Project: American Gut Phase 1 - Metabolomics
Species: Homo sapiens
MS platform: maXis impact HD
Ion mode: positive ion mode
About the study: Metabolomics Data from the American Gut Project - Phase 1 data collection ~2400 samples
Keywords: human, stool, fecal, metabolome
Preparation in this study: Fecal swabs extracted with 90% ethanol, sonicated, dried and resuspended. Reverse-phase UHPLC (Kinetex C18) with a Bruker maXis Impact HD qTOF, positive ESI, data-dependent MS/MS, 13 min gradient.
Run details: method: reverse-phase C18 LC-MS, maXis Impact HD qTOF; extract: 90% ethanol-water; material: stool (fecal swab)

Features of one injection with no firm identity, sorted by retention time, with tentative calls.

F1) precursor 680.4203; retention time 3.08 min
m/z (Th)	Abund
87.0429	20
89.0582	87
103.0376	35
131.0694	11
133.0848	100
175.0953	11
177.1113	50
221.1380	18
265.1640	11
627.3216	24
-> Small ions: 103.0376 C4H7O3+, 89.0582 C4H9O2+, 87.0429 C4H7O2+. Tentative formulas, best first: C33H62NO13+ (87% of fragment height). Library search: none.

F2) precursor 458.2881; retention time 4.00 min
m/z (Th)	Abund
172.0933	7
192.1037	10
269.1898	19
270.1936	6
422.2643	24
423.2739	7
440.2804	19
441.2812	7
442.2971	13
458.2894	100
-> Ion formula probably C27H40NO5+.
Fragment ions: 458.2894 C27H40NO5+ (precursor); 422.2643 C27H36NO3+; 269.1898 C19H25O+

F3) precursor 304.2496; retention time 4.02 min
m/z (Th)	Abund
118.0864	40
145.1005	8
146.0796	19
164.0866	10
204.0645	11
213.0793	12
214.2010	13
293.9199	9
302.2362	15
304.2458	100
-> Ion formula probably C16H34NO4+. A better scan would help confirm this.

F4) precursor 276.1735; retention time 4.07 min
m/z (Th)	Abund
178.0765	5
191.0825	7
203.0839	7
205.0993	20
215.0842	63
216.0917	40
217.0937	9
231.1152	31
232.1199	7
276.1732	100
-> Ion formula C20H22N+; adduct and structure open.
Fragment ions: 276.1732 C20H22N+ (precursor); 231.1152 C18H15+; 205.0993 C16H13+; 203.0839 C16H11+; 191.0825 C15H11+

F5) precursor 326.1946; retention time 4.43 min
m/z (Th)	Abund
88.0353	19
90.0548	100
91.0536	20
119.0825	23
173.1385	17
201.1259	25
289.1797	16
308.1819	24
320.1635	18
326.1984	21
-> Ion formula probably C17H28NO5+.
Fragment ions: 308.1819 C17H26NO4+; 201.1259 C14H17O+; 91.0536 C7H7+; 90.0548 C3H8NO2+

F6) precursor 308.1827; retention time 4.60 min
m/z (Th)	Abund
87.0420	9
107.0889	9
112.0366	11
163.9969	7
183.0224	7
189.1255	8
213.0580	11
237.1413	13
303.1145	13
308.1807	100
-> Ion formula C15H27NNaO4+; adduct and structure open. Another ion of the same compound would help confirm this.

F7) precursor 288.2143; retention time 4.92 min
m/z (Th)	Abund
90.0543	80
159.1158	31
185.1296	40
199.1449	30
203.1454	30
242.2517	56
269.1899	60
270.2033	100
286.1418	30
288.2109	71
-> Losses from the precursor: H2O to 270.2033. Small ions: 90.0543 C3H8NO2+. No confident formula. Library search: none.

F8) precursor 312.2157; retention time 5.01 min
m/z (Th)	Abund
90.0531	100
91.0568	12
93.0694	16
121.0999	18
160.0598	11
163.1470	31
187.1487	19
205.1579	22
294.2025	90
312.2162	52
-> Ion C17H30NO4+, likely [M+H]+ of C17H29NO4; structure open.
Fragment ions: 312.2162 C17H30NO4+ (precursor); 294.2025 C17H28NO3+; 205.1579 C14H21O+; 163.1470 C12H19+; 160.0598 C6H10NO4+; 121.0999 C9H13+; 93.0694 C7H9+; 90.0531 C3H8NO2+

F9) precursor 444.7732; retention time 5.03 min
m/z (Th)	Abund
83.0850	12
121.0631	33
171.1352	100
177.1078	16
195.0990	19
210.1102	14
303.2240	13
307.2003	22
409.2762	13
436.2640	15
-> Small ions: 83.0850 C6H11+. No confident formula. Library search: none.

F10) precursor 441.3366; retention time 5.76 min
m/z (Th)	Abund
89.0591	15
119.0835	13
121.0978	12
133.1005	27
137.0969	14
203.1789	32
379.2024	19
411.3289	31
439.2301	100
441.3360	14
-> Small ions: 133.1005 C10H13+, 89.0591 C4H9O2+. No confident formula. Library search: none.

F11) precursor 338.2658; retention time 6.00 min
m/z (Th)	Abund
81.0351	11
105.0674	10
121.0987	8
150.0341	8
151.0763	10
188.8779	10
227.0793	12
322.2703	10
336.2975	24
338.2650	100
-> Ion formula probably C18H37NNaO3+. Another ion of the same compound would help confirm this.

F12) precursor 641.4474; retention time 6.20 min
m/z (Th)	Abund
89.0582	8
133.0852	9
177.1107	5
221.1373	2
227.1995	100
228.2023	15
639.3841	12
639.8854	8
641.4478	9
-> Likely CCCCCCCCCCCC(=O)OCCOCCOCCOCCOCCOCCOCCOCCOCCOCCO or a close isomer (C32H64O12, [M+H]+).
Candidates for C32H64O12 [M+H]+, with the chance of each: CCCCCCCCCCCC(=O)OCCOCCOCCOCCOCCOCCOCCOCCOCCOCCO 0.78; none of these 0.22
Fragment ions: 641.4478 C32H65O12+ (precursor); 227.1995 C14H27O2+; 177.1107 C8H17O4+; 133.0852 C6H13O3+; 89.0582 C4H9O2+

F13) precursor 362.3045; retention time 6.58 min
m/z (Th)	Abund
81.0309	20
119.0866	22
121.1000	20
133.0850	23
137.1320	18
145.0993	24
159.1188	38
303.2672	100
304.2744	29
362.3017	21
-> Ion formula probably C23H40NO2+.
Fragment ions: 362.3017 C23H40NO2+ (precursor); 303.2672 C21H35O+; 145.0993 C11H13+; 137.1320 C10H17+; 121.1000 C9H13+

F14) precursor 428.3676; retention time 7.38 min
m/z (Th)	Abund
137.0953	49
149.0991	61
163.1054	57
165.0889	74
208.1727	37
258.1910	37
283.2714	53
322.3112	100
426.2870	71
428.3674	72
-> Small ions: 163.1054 C6H15N2O3+. No confident formula. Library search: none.
